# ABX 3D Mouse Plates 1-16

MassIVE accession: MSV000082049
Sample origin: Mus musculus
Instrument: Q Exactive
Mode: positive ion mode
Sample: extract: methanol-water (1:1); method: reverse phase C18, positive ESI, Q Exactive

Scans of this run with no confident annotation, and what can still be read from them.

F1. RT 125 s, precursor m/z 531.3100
{70.066, 36}[C4H8N+] {72.081, 29}[C4H10N+] {84.044, 15}[C4H6NO+] {84.081, 16}[C5H10N+] {86.097, 100}[C5H12N+] {101.071, 27}[C4H9N2O+] {102.055, 8}[C4H8NO2+] {110.071, 17} {129.102, 14}[C6H13N2O+] {131.118, 15}[C6H15N2O+] {136.076, 31}[C8H10NO+] {143.118, 7}[C7H15N2O+] {145.097, 8}[C6H13N2O2+] {147.077, 7}[C5H11N2O3+] {155.081, 7}[C7H11N2O2+] {172.072, 7} {173.055, 6}[C6H9N2O4+] {173.092, 16}[C7H13N2O3+] {183.113, 7}[C9H15N2O2+] {201.124, 10}[C9H17N2O3+] {215.140, 8}[C10H19N2O3+] {225.124, 8}[C11H17N2O3+] {242.150, 21} {301.114, 10}
Assignment: Best ion formula, uncertain: C26H47N2O7S+. This spectrum alone may not be enough to confirm it. Estimated probability 0.52.
Chance of each structure for C26H43NO7S [M+NH4]+: 6% CC(CCC(=O)NCCS(=O)(=O)O)C1CCC2C3C(=O)C(O)C4CC(O)CCC4(C)C3CCC12C (in silico); 4% 7-oxo-taurodeoxycholate, CC(CCC(=O)NCCS(=O)(=O)O)C1CCC2C3C(=O)CC4CC(O)CCC4(C)C3CC(O)C12C; 90% other

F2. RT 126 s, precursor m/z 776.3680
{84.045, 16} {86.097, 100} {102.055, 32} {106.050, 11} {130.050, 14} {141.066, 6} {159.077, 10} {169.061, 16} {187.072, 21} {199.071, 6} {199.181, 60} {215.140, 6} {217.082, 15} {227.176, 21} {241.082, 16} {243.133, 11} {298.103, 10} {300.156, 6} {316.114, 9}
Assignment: Fragments with one fitting formula: 169.061 C7H9N2O3+, 159.077 C6H11N2O3+, 141.066 C6H9N2O2+, 130.050 C5H8NO3+, 106.050 C3H8NO3+, 102.055 C4H8NO2+, 86.097 C5H12N+, 84.045 C4H6NO+. Often a marker: 86.097 (leucine or isoleucine immonium), 84.045 (glutamate or glutamine fragment); isomers are possible.

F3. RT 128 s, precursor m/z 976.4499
{56.893, 4} {70.065, 100}[C4H8N+] {74.060, 6}[C3H8NO+] {115.087, 10}[C5H11N2O+] {120.081, 63}[C8H10N+] {140.081, 10}[C6H10N3O+] {175.119, 36}[C6H15N4O2+] {191.051, 5} {199.107, 22}[C9H15N2O3+] {203.102, 6}[C8H15N2O4+] {217.081, 6}[C8H13N2O5+] {227.103, 11} {255.146, 27}[C11H19N4O3+] {272.171, 7}[C11H22N5O3+] {341.105, 7} {343.210, 10} {346.126, 8} {465.742, 6} {669.004, 7}
Assignment: [M+H]+ of C41H61N13O15; a weak lead is CC(N)C(=O)NCC(=O)NC(Cc1ccccc1)C(=O)NC(C)C(=O)NCC(=O)NC(CC(=O)O)C(=O)NC(CC(=O)O)C(=O)NC(C)C(=O)N1CCCC1C(=O)NC(CCCN=C(N)N)C(=O)O or something close to it. A better scan would help confirm this. Estimated probability 0.50.
Chance of each structure for C41H61N13O15 [M+H]+: 21% CC(N)C(=O)NCC(=O)NC(Cc1ccccc1)C(=O)NC(C)C(=O)NCC(=O)NC(CC(=O)O)C(=O)NC(CC(=O)O)C(=O)NC(C)C(=O)N1CCCC1C(=O)NC(CCCN=C(N)N)C(=O)O; 79% other

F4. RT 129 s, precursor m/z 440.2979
{70.065, 54}[C4H8N+] {72.081, 30}[C4H10N+] {74.060, 11}[C3H8NO+] {84.045, 11}[C4H6NO+] {84.081, 20}[C5H10N+] {86.097, 74}[C5H12N+] {102.055, 10}[C4H8NO2+] {110.071, 24}[C5H8N3+] {112.087, 14}[C5H10N3+] {120.081, 19}[C8H10N+] {129.103, 10}[C6H13N2O+] {136.076, 24}[C8H10NO+] {147.044, 14}[C9H7O2+] {155.082, 19}[C7H11N2O2+] {157.109, 16}[C6H13N4O+] {169.109, 26}[C7H13N4O+] {197.104, 34}[C8H13N4O2+] {204.102, 13}[C12H14NO2+] {214.131, 14}[C8H16N5O2+] {229.079, 10} {282.191, 9} {299.219, 42}[C13H27N6O2+] {326.230, 18}[C14H28N7O2+] {327.212, 18} {328.148, 13} {395.276, 10}[C19H35N6O3+ (CH3NO lost)] {412.303, 100}[C19H38N7O3+ (CO lost)] {440.301, 57}[C20H38N7O4+ (precursor)]
Assignment: Best ion formula, uncertain: C20H38N7O4+. This ion alone may not settle the call. Estimated probability 0.61.

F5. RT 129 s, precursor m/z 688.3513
{70.066, 51}[C4H8N+] {72.081, 56}[C4H10N+] {74.060, 12}[C3H8NO+] {84.044, 28}[C4H6NO+] {84.081, 52}[C5H10N+] {86.060, 10}[C4H8NO+] {86.097, 99}[C5H12N+] {88.040, 29}[C3H6NO2+] {102.055, 73}[C4H8NO2+] {110.071, 14}[C5H8N3+] {114.055, 67}[C5H8NO2+] {129.102, 56}[C6H13N2O+] {130.086, 12}[C6H12NO2+] {136.076, 8}[C8H10NO+] {147.113, 43}[C6H15N2O2+] {183.114, 7}[C9H15N2O2+] {185.055, 10}[C7H9N2O4+] {189.087, 8}[C7H13N2O4+] {199.070, 7} {200.140, 11}[C9H18N3O2+] {213.161, 7}[C11H21N2O2+] {217.083, 8} {218.150, 35}[C9H20N3O3+] {229.082, 100}[C9H13N2O5+] {245.077, 96}[C9H13N2O6+] {331.236, 7} {358.125, 34} {475.336, 7}
Assignment: Best ion formula, uncertain: C29H50N7O12+. Estimated probability 0.62.

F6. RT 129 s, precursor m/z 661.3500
{70.066, 44}[C4H8N+] {72.081, 40}[C4H10N+] {74.060, 48}[C3H8NO+] {84.044, 21}[C4H6NO+] {84.081, 9}[C5H10N+] {86.097, 50}[C5H12N+] {87.055, 18}[C3H7N2O+] {101.071, 25}[C4H9N2O+] {102.055, 10}[C4H8NO2+] {110.072, 42}[C5H8N3+] {129.102, 25}[C6H13N2O+] {132.102, 7}[C6H14NO2+] {173.092, 18}[C7H13N2O3+] {173.129, 100}[C8H17N2O2+] {185.092, 10}[C8H13N2O3+] {186.124, 25}[C8H16N3O2+] {187.108, 8}[C8H15N2O3+] {198.087, 7} {199.072, 9}[C8H11N2O4+] {201.086, 15}[C6H11N5O3+•] {201.124, 37}[C9H17N2O3+] {214.119, 19}[C9H16N3O3+] {216.098, 39}[C8H14N3O4+] {229.119, 22}[C10H17N2O4+] {246.144, 28}[C10H20N3O4+] {322.117, 7} {331.124, 8} {461.234, 7}[C18H33N6O8+]
Assignment: Best ion formula, uncertain: C27H49N8O11+. This ion alone may not settle the call. Estimated probability 0.65.

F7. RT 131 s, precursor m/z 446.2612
{60.045, 12}[C2H6NO+] {70.065, 18}[C4H8N+] {72.081, 79}[C4H10N+] {74.060, 9}[C3H8NO+] {84.044, 8}[C4H6NO+] {84.081, 17}[C5H10N+] {86.097, 100}[C5H12N+] {87.056, 6}[C3H7N2O+] {110.071, 15}[C5H8N3+] {116.071, 10}[C5H10NO2+] {117.066, 7}[C4H9N2O2+] {129.102, 12}[C6H13N2O+] {130.087, 6}[C6H12NO2+] {132.102, 37}[C6H14NO2+] {143.118, 54}[C7H15N2O+] {145.061, 25}[C5H9N2O3+] {171.113, 31}[C8H15N2O2+] {173.129, 17}[C8H17N2O2+] {183.113, 7}[C9H15N2O2+] {189.124, 20}[C8H17N2O3+] {198.087, 14}[C8H12N3O3+] {201.124, 9}[C9H17N2O3+] {216.098, 13}[C8H14N3O4+] {228.134, 9}[C10H18N3O3+] {231.171, 6}[C11H23N2O3+] {258.144, 9}[C11H20N3O4+] {276.155, 23}[C11H22N3O5+] {297.156, 9}[C13H21N4O4+]
Assignment: Best ion formula, uncertain: C19H36N5O7+. Estimated probability 0.84.

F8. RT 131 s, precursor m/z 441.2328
{60.045, 9}[C2H6NO+] {70.065, 75}[C4H8N+] {72.081, 41}[C4H10N+] {74.060, 10}[C3H8NO+] {84.045, 17}[C4H6NO+] {84.081, 24}[C5H10N+] {86.097, 64}[C5H12N+] {88.039, 10}[C3H6NO2+] {102.055, 7}[C4H8NO2+] {110.071, 35}[C5H8N3+] {116.071, 14}[C5H10NO2+] {120.081, 15}[C8H10N+] {129.102, 18}[C6H13N2O+] {136.076, 17}[C8H10NO+] {147.044, 7}[C9H7O2+] {155.082, 6}[C7H11N2O2+] {169.109, 9}[C7H13N4O+] {197.104, 11} {211.069, 11}[C7H12N2NaO4+] {213.087, 13}[C9H13N2O4+] {229.080, 33}[C7H14N2NaO5+] {284.121, 9}[C10H19N3NaO5+] {298.138, 10}[C11H21N3NaO5+] {299.219, 9}[C15H32NaO4+] {328.148, 60}[C12H23N3NaO6+] {412.303, 28} {413.307, 11} {441.233, 100}[C18H34N4NaO7+ (precursor)]
Assignment: Best ion formula, uncertain: C18H34N4NaO7+. Estimated probability 0.51.

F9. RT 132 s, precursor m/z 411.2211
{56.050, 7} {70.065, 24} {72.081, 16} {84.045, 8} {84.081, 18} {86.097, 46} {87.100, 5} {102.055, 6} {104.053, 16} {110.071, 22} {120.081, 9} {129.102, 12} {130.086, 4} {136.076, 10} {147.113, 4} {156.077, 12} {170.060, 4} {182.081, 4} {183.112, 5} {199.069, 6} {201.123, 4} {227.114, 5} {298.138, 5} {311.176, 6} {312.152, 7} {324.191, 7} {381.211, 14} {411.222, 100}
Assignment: Neutral losses: CH2O to 381.211. Fragments with one fitting formula: 156.077 C6H10N3O2+, 147.113 C6H15N2O2+, 136.076 C8H10NO+, 130.086 C6H12NO2+, 129.102 C6H13N2O+, 120.081 C8H10N+, 110.071 C5H8N3+, 102.055 C4H8NO2+, 86.097 C5H12N+, 84.081 C5H10N+, 84.045 C4H6NO+, 72.081 C4H10N+, 70.065 C4H8N+, 56.050 C3H6N+. Often a marker: 136.076 (tyrosine immonium), 120.081 (phenylalanine immonium), 110.071 (histidine immonium); isomers are possible.

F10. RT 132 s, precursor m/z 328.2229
{70.065, 100}[C4H8N+] {72.081, 30}[C4H10N+] {84.045, 7}[C4H6NO+] {84.081, 17}[C5H10N+] {86.097, 40}[C5H12N+] {89.060, 6} {110.071, 12}[C5H8N3+] {120.081, 16}[C8H10N+] {129.102, 8}[C6H13N2O+] {169.134, 14}[C9H17N2O+] {183.149, 8}[C10H19N2O+] {197.129, 10}[C10H17N2O2+] {211.145, 5}[C11H19N2O2+] {215.139, 38}[C10H19N2O3+] {229.155, 70}[C11H21N2O3+ (C5H9NO lost)] {299.220, 6} {328.223, 11}[C16H30N3O4+ (precursor)]
Assignment: [M+H]+ of C16H29N3O4; a weak lead is CCC(C)C(NC(=O)C1CCCN1C(=O)C(N)C(C)C)C(=O)O or something close to it. Estimated probability 0.52.
Chance of each structure for C16H29N3O4 [M+H]+: 32% CCC(C)C(NC(=O)C1CCCN1C(=O)C(N)C(C)C)C(=O)O; 21% Diprotin B, CC(C)CC(NC(=O)C1CCCN1C(=O)C(N)C(C)C)C(=O)O; 4% Ile-Pro-Val, CCC(C)C(N)C(=O)N1CCCC1C(=O)NC(C(=O)O)C(C)C; 43% other

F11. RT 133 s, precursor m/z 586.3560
{70.065, 6}[C4H8N+] {72.081, 100}[C4H10N+] {126.128, 4}[C8H16N+] {129.066, 4}[C5H9N2O2+] {129.102, 14}[C6H13N2O+] {143.118, 5}[C7H15N2O+] {157.097, 8}[C7H13N2O2+] {161.092, 18}[C6H13N2O3+] {171.113, 11}[C8H15N2O2+] {171.149, 41}[C9H19N2O+] {183.113, 11}[C9H15N2O2+] {199.144, 28}[C10H19N2O2+] {200.139, 7}[C9H18N3O2+] {225.196, 5}[C13H25N2O+] {228.134, 46}[C10H18N3O3+] {253.191, 5}[C14H25N2O2+] {256.165, 4}[C12H22N3O3+] {270.181, 6}[C13H24N3O3+] {271.176, 4}[C12H23N4O3+] {299.172, 13}[C13H23N4O4+] {299.208, 13}[C14H27N4O3+] {327.203, 36} {388.219, 4}[C16H30N5O6+] {398.239, 6}[C18H32N5O5+] {398.279, 8}[C24H36N3O2+] {426.272, 11}[C20H36N5O5+]
Assignment: Likely formula C26H47N7O8 ([M+H]+, ion C26H48N7O8+). Estimated probability 0.71.

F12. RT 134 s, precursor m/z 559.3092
{70.065, 29}[C4H8N+] {72.081, 28}[C4H10N+] {84.044, 10}[C4H6NO+] {84.081, 17}[C5H10N+] {86.097, 100}[C5H12N+] {87.100, 5} {101.071, 7}[C4H9N2O+] {102.055, 6}[C4H8NO2+] {110.071, 9}[C5H8N3+] {112.087, 5}[C5H10N3+] {129.102, 17}[C6H13N2O+] {136.076, 5}[C8H10NO+] {143.118, 7}[C7H15N2O+] {147.113, 5}[C6H15N2O2+] {157.134, 10}[C8H17N2O+] {161.092, 9}[C6H13N2O3+] {169.109, 5}[C7H13N4O+] {171.113, 6}[C8H15N2O2+] {185.128, 10}[C9H17N2O2+] {197.103, 6}[C8H13N4O2+] {197.129, 5}[C10H17N2O2+] {199.180, 23}[C11H23N2O+] {215.140, 7}[C10H19N2O3+] {227.177, 5} {244.093, 6}[C9H14N3O5+] {258.108, 5}[C10H16N3O5+] {286.140, 6}[C12H20N3O5+] {357.177, 5}[C15H25N4O6+]
Assignment: Likely formula C24H42N6O9 ([M+H]+, ion C24H43N6O9+). A better scan would help confirm this. Estimated probability 0.82.

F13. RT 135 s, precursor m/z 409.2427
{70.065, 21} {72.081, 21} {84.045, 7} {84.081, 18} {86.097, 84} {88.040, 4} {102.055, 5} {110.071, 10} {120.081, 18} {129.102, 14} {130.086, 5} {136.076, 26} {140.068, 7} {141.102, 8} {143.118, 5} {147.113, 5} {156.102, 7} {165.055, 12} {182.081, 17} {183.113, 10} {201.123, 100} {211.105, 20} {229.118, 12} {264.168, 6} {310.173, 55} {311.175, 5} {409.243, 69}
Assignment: Fragments with one fitting formula: 156.102 C8H14NO2+, 147.113 C6H15N2O2+, 143.118 C7H15N2O+, 136.076 C8H10NO+, 129.102 C6H13N2O+, 120.081 C8H10N+, 110.071 C5H8N3+, 102.055 C4H8NO2+, 86.097 C5H12N+, 84.081 C5H10N+, 84.045 C4H6NO+, 72.081 C4H10N+, 70.065 C4H8N+. Often a marker: 136.076 (tyrosine immonium), 120.081 (phenylalanine immonium), 86.097 (leucine or isoleucine immonium); isomers are possible.

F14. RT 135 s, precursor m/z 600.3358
{70.065, 89}[C4H8N+] {72.081, 20}[C4H10N+] {84.045, 6}[C4H6NO+] {84.081, 15}[C5H10N+] {86.097, 78}[C5H12N+] {110.071, 14}[C5H8N3+] {118.087, 8}[C5H12NO2+] {126.091, 7}[C7H12NO+] {127.087, 11}[C6H11N2O+] {129.102, 15}[C6H13N2O+] {131.118, 19}[C6H15N2O+] {136.076, 11}[C8H10NO+] {155.082, 45}[C7H11N2O2+] {187.108, 18}[C8H15N2O3+] {205.119, 15}[C8H17N2O4+] {225.123, 9}[C11H17N2O3+] {242.113, 21}[C10H16N3O4+] {242.150, 11}[C11H20N3O3+] {244.129, 6}[C10H18N3O4+] {260.124, 7}[C10H18N3O5+] {341.183, 17} {359.193, 100}[C15H27N4O6+] {360.196, 7}
Assignment: Likely formula C26H45N7O9 ([M+H]+, ion C26H46N7O9+). Estimated probability 0.78.

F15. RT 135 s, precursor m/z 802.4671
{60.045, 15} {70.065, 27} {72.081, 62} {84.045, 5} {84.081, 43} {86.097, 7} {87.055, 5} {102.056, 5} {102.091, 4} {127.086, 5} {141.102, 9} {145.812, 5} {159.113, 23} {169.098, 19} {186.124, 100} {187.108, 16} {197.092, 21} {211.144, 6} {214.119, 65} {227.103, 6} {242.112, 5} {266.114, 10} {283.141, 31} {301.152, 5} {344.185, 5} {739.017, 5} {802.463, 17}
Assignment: Fragments with one fitting formula: 169.098 C8H13N2O2+, 159.113 C7H15N2O2+, 141.102 C7H13N2O+, 102.056 C4H8NO2+, 86.097 C5H12N+, 84.081 C5H10N+, 84.045 C4H6NO+, 72.081 C4H10N+, 70.065 C4H8N+, 60.045 C2H6NO+. Often a marker: 84.081 (lysine or pipecolate immonium), 70.065 (proline immonium); isomers are possible.

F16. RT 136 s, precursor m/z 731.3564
{70.065, 33}[C4H8N+] {72.081, 43}[C4H10N+] {84.044, 22}[C4H6NO+] {84.081, 32}[C5H10N+] {86.097, 69}[C5H12N+] {87.055, 18}[C3H7N2O+] {102.055, 64}[C4H8NO2+] {115.050, 84}[C4H7N2O2+] {129.102, 16}[C6H13N2O+] {130.050, 32}[C5H8NO3+] {133.061, 18}[C4H9N2O3+] {157.134, 22}[C8H17N2O+] {183.113, 52}[C9H15N2O2+] {185.128, 26}[C9H17N2O2+] {187.072, 48} {201.087, 67}[C8H13N2O4+] {201.123, 39}[C9H17N2O3+] {211.108, 46}[C10H15N2O3+] {229.118, 8}[C10H17N2O4+] {240.135, 20}[C11H18N3O3+] {244.093, 100}[C9H14N3O5+] {258.108, 34}[C10H16N3O5+] {268.129, 29}[C12H18N3O4+] {297.156, 19} {315.130, 45} {325.152, 24} {454.192, 16} {525.229, 16}
Assignment: Likely formula C30H50N8O13 ([M+H]+, ion C30H51N8O13+). Likely class: Polypeptides. Estimated probability 0.84.

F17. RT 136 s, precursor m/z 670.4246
{70.065, 84}[C4H8N+] {72.081, 18}[C4H10N+] {74.060, 6}[C3H8NO+] {84.045, 5}[C4H6NO+] {84.081, 19}[C5H10N+] {86.097, 100}[C5H12N+] {104.053, 6} {110.071, 43}[C5H8N3+] {112.087, 6}[C5H10N3+] {115.086, 15}[C5H11N2O+] {116.071, 5}[C5H10NO2+] {120.081, 19}[C8H10N+] {129.102, 19}[C6H13N2O+] {136.076, 6}[C8H10NO+] {140.082, 15}[C6H10N3O+] {155.093, 12}[C6H11N4O+] {157.133, 65}[C8H17N2O+] {158.093, 7}[C6H12N3O2+] {169.097, 5}[C8H13N2O2+] {175.119, 14}[C6H15N4O2+] {185.129, 44}[C9H17N2O2+] {249.099, 13}[C11H13N4O3+] {255.145, 33} {272.172, 17}[C11H22N5O3+] {670.429, 37}[C30H56N9O8+ (precursor)]
Assignment: Likely formula C30H55N9O8 ([M+H]+, ion C30H56N9O8+). Estimated probability 0.73.

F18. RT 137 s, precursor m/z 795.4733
{60.056, 5} {70.065, 100}[C4H8N+] {72.081, 4}[C4H10N+] {86.096, 90}[C5H12N+] {110.071, 15}[C5H8N3+] {112.087, 7}[C5H10N3+] {115.087, 7}[C5H11N2O+] {116.071, 9}[C5H10NO2+] {121.134, 4} {126.055, 6}[C6H8NO2+] {141.103, 23}[C7H13N2O+] {169.097, 15}[C8H13N2O2+] {175.119, 42}[C6H15N4O2+] {195.113, 5}[C10H15N2O2+] {199.108, 9}[C9H15N2O3+] {199.180, 46}[C11H23N2O+] {219.113, 4}[C12H15N2O2+] {226.117, 8} {227.103, 16} {227.176, 27}[C12H23N2O2+] {244.128, 5} {481.240, 9}[C21H33N6O7+] {795.468, 21}[C36H63N10O10+ (precursor)]
Assignment: Best ion formula, uncertain: C36H63N10O10+. This ion alone may not settle the call. Estimated probability 0.51.

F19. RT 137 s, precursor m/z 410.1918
{70.065, 13}[C4H8N+] {72.081, 15}[C4H10N+] {84.045, 7}[C4H6NO+] {84.081, 12}[C5H10N+] {86.096, 58}[C5H12N+] {88.039, 5}[C3H6NO2+] {110.071, 10}[C5H8N3+] {120.081, 6}[C8H10N+] {129.102, 9}[C6H13N2O+] {130.086, 5}[C6H12NO2+] {136.076, 23}[C8H10NO+] {141.102, 8}[C7H13N2O+] {147.113, 4}[C6H15N2O2+] {156.102, 7}[C8H14NO2+] {165.055, 10}[C9H9O3+] {173.129, 6}[C8H17N2O2+] {182.081, 15}[C9H12NO3+] {183.113, 13}[C9H15N2O2+] {201.123, 100}[C9H17N2O3+] {229.118, 12}[C10H17N2O4+] {310.173, 9}
Assignment: [M+H]+ of C19H27N3O7; a weak lead is Asp-Ile-Tyr, CCC(C)C(NC(=O)C(N)CC(=O)O)C(=O)NC(Cc1ccc(O)cc1)C(=O)O or something close to it. Likely class: Polypeptides. Estimated probability 0.52.
Chance of each structure for C19H27N3O7 [M+H]+: 32% Asp-Ile-Tyr, CCC(C)C(NC(=O)C(N)CC(=O)O)C(=O)NC(Cc1ccc(O)cc1)C(=O)O; 8% Asp-Leu-Tyr, CC(C)CC(NC(=O)C(N)CC(=O)O)C(=O)NC(Cc1ccc(O)cc1)C(=O)O; 60% other
